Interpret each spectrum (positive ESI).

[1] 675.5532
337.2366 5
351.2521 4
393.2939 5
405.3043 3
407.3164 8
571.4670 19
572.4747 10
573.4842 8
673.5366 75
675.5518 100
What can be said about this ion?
Best ion formula, uncertain: C40H76NaO6+. RT 8.5 min.

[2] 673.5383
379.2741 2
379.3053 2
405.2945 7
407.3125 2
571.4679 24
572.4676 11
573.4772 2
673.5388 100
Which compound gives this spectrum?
Best ion formula, uncertain: C40H74NaO6+. A better scan would help confirm this. RT 8.6 min.
Fragment ions: 379.3053 = C20H43O6+; 407.3125 = C23H44NaO4+; 571.4679 = C35H64NaO4+; 673.5388 = C40H74NaO6+ (precursor)

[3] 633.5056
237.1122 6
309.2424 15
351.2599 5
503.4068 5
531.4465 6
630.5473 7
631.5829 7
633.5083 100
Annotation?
Best ion formula, uncertain: C37H70NaO6+. A better scan would help confirm this. RT 8.7 min.
Fragment ions: 237.1122 = C13H17O4+; 309.2424 = C19H33O3+; 503.4068 = C30H56NaO4+; 633.5083 = C37H70NaO6+ (precursor)

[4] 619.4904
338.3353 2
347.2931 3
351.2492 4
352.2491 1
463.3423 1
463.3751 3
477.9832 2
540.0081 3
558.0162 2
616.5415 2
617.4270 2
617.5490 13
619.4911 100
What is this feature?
Best ion formula, uncertain: C36H68NaO6+. A better scan would help confirm this. RT 8.7 min.

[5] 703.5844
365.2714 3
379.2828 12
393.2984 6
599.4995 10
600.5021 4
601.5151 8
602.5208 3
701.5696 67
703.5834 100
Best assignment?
Best ion formula, uncertain: C42H80NaO6+. A better scan would help confirm this. RT 8.8 min.

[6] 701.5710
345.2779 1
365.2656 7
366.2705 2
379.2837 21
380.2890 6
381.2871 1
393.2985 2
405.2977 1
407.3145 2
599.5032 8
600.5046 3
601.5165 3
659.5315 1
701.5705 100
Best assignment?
Best ion formula, uncertain: C44H77O6+. A better scan would help confirm this. RT 8.9 min.
Fragment ions: 345.2779 = C23H37O2+; 379.2837 = C23H39O4+; 393.2985 = C24H41O4+; 405.2977 = C25H41O4+; 407.3145 = C25H43O4+; 599.5032 = C39H67O4+; 601.5165 = C39H69O4+; 701.5705 = C44H77O6+ (precursor)

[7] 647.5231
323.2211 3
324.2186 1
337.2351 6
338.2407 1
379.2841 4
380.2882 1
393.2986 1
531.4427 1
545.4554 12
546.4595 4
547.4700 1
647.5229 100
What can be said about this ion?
Best ion formula, uncertain: C38H72NaO6+. RT 8.9 min.
Fragment ions: 323.2211 = C19H31O4+; 379.2841 = C23H39O4+; 647.5229 = C38H72NaO6+ (precursor)

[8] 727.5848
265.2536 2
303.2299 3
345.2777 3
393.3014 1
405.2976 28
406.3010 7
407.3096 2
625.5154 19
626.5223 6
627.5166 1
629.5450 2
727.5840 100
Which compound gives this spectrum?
Best ion formula, uncertain: C44H80NaO6+. A better scan would help confirm this. RT 9.0 min.
Fragment ions: 345.2777 = C23H37O2+; 626.5223 = C39H71NaO4+•; 629.5450 = C39H74NaO4+ (loss of C5H6O2); 727.5840 = C44H80NaO6+ (precursor)

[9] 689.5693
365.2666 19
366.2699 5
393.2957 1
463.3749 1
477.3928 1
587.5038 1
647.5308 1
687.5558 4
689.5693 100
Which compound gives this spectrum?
Likely formula C41H78O6 ([M+Na]+, ion C41H78NaO6+). Likely class: Glycerolipids. A better scan would help confirm this. RT 9.1 min.
Fragment ions: 393.2957 = C22H42NaO4+; 463.3749 = C27H52NaO4+; 587.5038 = C38H67O4+; 689.5693 = C41H78NaO6+ (precursor)

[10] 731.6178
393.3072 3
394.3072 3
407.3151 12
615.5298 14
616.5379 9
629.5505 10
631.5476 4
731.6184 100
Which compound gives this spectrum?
Best ion formula, uncertain: C46H83O6+. A better scan would help confirm this. RT 9.1 min.

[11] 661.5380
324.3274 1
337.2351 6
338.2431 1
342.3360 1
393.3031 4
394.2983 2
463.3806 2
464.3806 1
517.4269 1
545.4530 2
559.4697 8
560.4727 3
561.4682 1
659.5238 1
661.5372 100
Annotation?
Likely formula C39H74O6 ([M+Na]+, ion C39H74NaO6+). RT 9.3 min.
Fragment ions: 545.4530 = C33H62NaO4+; 661.5372 = C39H74NaO6+ (precursor)

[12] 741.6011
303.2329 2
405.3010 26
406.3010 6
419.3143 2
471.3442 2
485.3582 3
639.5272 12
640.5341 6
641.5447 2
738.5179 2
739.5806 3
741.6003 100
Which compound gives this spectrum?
Best ion formula, uncertain: C47H81O6+. A better scan would help confirm this. RT 9.3 min.

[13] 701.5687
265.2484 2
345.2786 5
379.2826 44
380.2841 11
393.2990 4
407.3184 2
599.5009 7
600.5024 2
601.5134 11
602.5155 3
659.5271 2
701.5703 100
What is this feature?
Best ion formula, uncertain: C42H78NaO6+. RT 9.4 min.
Fragment ions: 345.2786 = C23H37O2+; 393.2990 = C24H41O4+; 601.5134 = C37H70NaO4+; 701.5703 = C42H78NaO6+ (precursor)

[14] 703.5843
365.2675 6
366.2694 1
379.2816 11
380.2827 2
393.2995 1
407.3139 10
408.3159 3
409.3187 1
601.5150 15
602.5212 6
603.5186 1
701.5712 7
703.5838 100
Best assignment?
Best ion formula, uncertain: C42H80NaO6+. RT 9.4 min.
Fragment ions: 365.2675 = C22H37O4+; 379.2816 = C21H40NaO4+; 393.2995 = C24H41O4+; 703.5838 = C42H80NaO6+ (precursor)

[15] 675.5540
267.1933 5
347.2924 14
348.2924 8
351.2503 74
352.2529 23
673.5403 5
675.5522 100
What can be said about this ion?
Best ion formula, uncertain: C40H76NaO6+. RT 9.4 min.
Fragment ions: 267.1933 = C14H28NaO3+; 351.2503 = C19H36NaO4+; 675.5522 = C40H76NaO6+ (precursor)

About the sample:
Instrument: maXis
Method: LC-MS/MS, maXis Q-ToF, positive mode
Material: synthetic acyl ester mixture with fatty acid C5:0
Run type: standard
Title: Synthetic mixtures of acyl esters
